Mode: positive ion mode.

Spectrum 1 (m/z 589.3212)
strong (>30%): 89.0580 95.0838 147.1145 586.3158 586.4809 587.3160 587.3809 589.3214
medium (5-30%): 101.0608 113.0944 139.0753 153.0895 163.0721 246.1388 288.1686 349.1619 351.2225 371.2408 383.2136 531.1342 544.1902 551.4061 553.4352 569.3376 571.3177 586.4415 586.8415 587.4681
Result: Tentative composition C29H49O12+. This scan alone may not settle the call. Some main peaks are unassigned, so the spectrum may be mixed. Elutes at 295 s.

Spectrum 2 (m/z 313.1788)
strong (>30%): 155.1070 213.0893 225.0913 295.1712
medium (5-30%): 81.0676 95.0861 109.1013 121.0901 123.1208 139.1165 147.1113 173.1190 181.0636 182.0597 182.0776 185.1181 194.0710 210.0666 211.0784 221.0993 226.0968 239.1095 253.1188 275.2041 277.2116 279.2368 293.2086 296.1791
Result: Tentative composition C20H25O3+. May be an in-source fragment. Elutes at 296 s.

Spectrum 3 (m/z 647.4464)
strong (>30%): 335.2185 [C18H32NaO4+]
medium (5-30%): 215.1276 [C11H19O4+] 333.2029 [C18H30NaO4+] 336.2234 337.2282 645.3441 645.4133
Result: Tentative composition C36H64NaO8+. Confidence 0.80. Elutes at 298 s.

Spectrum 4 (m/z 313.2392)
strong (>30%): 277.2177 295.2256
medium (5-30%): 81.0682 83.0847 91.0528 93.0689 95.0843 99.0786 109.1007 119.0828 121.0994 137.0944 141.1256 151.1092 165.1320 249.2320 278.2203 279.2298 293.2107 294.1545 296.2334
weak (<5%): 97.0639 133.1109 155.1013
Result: Mass differences fit 2 H2O to 277.2177. Small ions: 109.1007 C8H13+, 93.0689 C7H9+, 83.0847 C6H11+. Elutes at 300 s.

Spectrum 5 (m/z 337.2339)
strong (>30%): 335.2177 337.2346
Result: Tentative composition C18H34NaO4+. This scan alone may not settle the call. Elutes at 300 s.

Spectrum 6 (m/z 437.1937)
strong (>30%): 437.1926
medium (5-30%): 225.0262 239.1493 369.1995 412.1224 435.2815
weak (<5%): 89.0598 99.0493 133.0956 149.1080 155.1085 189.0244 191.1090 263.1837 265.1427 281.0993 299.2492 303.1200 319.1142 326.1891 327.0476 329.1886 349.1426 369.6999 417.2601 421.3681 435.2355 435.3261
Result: Tentative composition C24H30NaO6+. This scan alone may not settle the call. Elutes at 301 s.

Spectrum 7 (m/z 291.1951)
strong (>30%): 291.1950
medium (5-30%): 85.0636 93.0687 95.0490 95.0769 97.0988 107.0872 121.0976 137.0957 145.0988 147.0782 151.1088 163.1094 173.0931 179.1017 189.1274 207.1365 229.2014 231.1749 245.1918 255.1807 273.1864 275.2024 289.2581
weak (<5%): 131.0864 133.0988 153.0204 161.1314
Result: The ion is C18H27O3+. Elutes at 303 s.

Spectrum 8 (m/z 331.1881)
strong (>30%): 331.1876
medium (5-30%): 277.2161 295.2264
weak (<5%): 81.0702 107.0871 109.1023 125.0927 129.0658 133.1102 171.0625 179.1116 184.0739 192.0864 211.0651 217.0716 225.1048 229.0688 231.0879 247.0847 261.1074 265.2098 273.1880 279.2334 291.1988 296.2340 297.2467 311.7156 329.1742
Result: Tentative composition C18H28NaO4+. This scan alone may not settle the call. Elutes at 303 s.
